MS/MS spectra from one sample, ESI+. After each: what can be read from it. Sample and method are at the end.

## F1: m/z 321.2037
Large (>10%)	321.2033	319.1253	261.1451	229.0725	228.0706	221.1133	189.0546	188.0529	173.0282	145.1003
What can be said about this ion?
No formula scored well. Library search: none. RT 6.2 min.

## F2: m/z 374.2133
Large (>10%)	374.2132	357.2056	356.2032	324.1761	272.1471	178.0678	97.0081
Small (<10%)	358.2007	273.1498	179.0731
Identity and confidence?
Tentatively Volinanserin, COc1cccc(C(O)C2CCN(CCc3ccc(F)cc3)CC2)c1OC (C22H28FNO3, [M+H]+). Class: Benzene and substituted derivatives. RT 6.2 min.
Possible structures for C22H28FNO3 [M+H]+ (probability): Volinanserin, COc1cccc(C(O)C2CCN(CCc3ccc(F)cc3)CC2)c1OC (62%) | other (38%)
Annotated peaks: 97.0081 C5H2FO+ | 324.1761 C21H23FNO+ (loss of CH6O2) | 356.2032 C22H27FNO2+ (loss of H2O) | 374.2132 C22H29FNO3+ precursor

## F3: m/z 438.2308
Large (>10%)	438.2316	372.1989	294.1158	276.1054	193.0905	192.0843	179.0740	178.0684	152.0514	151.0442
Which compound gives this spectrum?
Tentative formulas, best first: C23H36NO5S+ (score 0.55, explains 91%). If right, neutral C23H35NO5S, [M+H]+. Assuming C23H36NO5S+: fragments: 372.1989 C22H30NO2S+, 294.1158 C15H20NO3S+, 276.1054 C15H18NO2S+, 193.0905 C8H17O3S+, 192.0843 C11H14NS+, 178.0684 C10H12NS+. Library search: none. RT 6.2 min.

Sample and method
Organism: Cyanobacteria
Mass spectrometer: maXis
Study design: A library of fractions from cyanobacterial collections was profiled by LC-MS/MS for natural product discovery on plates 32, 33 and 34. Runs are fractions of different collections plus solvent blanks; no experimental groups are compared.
Study: Cyanobacteria Plate 32 33 34
Accession: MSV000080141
